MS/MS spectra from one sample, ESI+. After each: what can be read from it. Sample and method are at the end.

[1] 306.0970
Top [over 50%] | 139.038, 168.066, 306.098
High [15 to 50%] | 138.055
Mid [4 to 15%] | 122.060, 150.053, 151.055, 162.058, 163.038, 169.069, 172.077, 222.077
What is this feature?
By mass alone: 168.066 C8H10NO3+, 138.055 C7H8NO2+, 122.060 C7H8NO+. tR 0.5 min.

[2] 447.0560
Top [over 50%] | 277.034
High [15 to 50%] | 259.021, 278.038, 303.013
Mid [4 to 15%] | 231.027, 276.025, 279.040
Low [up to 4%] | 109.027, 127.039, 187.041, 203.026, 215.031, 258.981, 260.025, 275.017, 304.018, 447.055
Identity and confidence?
Ranked ion formulas (unconfirmed): C12H21N2O12P2+ (100% of fragment height). tR 2.6 min.

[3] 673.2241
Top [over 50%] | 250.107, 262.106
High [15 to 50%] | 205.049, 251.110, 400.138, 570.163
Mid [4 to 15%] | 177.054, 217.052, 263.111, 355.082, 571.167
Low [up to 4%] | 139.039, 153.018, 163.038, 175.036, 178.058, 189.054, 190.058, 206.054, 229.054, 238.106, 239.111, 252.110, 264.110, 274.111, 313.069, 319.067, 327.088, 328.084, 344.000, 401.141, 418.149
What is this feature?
Ranked ion formulas (unconfirmed): C32H37N2O14+ (97% of fragment height). tR 3.1 min.

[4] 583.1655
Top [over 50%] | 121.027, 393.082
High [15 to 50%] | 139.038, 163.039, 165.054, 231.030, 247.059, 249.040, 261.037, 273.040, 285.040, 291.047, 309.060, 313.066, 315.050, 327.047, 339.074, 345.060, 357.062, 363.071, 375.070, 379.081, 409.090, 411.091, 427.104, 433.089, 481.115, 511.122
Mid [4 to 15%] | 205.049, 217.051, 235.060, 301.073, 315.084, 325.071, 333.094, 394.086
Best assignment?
C26H31O15+; most likely C26H30O15 as [M+H]+. No structure assigned. tR 3.2 min.

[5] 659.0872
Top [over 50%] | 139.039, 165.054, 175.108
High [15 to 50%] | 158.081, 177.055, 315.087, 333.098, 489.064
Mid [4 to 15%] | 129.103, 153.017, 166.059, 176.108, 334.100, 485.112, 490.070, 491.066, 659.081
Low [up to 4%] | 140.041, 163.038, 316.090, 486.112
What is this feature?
Tentatively 1,2,6-Trigalloylglucose, O=C(OCC1OC(OC(=O)c2cc(O)c(O)c(O)c2)C(OC(=O)c2cc(O)c(O)c(O)c2)C(O)C1O)c1cc(O)c(O)c(O)c1 or a related isomer (C27H24O18, [M+Na]+). Confidence 0.53. tR 3.5 min.
Peak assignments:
  659.081: C27H24NaO18+ precursor
  315.087: C17H15O6+
  165.054: C9H9O3+
  153.017: C7H5O4+
  139.039: C7H7O3+

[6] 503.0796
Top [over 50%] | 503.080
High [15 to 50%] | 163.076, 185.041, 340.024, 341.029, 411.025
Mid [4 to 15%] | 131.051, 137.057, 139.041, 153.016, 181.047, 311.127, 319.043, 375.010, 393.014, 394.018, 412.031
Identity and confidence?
[M+Na]+ of C21H20O13; probably Myricetin-3-O-galactoside, O=c1c(OC2OC(CO)C(O)C(O)C2O)c(-c2cc(O)c(O)c(O)c2)oc2cc(O)cc(O)c12 or a near isomer. Likely class: Flavonoids. Confidence 0.73. tR 3.6 min.
Peak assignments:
  503.080: C21H20NaO13+ precursor
  341.029: C17H9O8+ (loss of C4H11NaO5)
  185.041: C6H10NaO5+
  181.047: C7H10NaO4+
  137.057: C6H10NaO2+

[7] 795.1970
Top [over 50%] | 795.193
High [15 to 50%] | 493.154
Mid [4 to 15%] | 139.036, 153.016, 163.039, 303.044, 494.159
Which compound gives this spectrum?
C33H40NaO21+; most likely C33H40O21 as [M+Na]+. No structure assigned. Likely class: Flavonoids. Confidence 0.80. tR 3.6 min.
Peak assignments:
  795.193: C33H40NaO21+ precursor
  493.154: C20H29O14+
  163.039: C9H7O3+
  153.016: C5H6NaO4+
  139.036: C5H8NaO3+
Structure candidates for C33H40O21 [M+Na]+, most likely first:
  0.07 quercetin-3-O-glc-1-3-rham-1-6-glucoside, CC1OC(OCC2OC(Oc3c(-c4ccc(O)c(O)c4)oc4cc(O)cc(O)c4c3=O)C(O)C(O)C2O)C(O)C(OC2OC(CO)C(O)C(O)C2O)C1O
  0.03 CC1OC(Oc2c(-c3ccc(O)c(O)c3)oc3cc(O)cc(O)c3c2=O)C(O)C(O)C1OC1OC(CO)C(OC2OC(CO)C(O)C(O)C2O)C(O)C1O
  0.03 CC1OC(OCC2OC(Oc3c(-c4ccc(O)c(O)c4)oc4cc(O)cc(O)c4c3=O)C(O)C(O)C2OC2OC(CO)C(O)C(O)C2O)C(O)C(O)C1O
  0.87 none of these

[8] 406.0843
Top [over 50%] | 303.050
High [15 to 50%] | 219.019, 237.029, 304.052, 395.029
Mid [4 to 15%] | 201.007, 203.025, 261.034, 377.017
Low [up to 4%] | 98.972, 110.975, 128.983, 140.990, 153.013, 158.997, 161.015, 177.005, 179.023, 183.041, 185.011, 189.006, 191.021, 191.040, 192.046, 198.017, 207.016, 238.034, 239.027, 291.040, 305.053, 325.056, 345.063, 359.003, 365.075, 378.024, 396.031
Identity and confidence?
Unknown. tR 3.7 min.

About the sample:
Source given for the study: food metagenome
MS platform: maXis
Method: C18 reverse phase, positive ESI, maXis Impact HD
Material: food
Extract: ethanol-water
Study: GFOP - Food - Plate1-26;28
Accession: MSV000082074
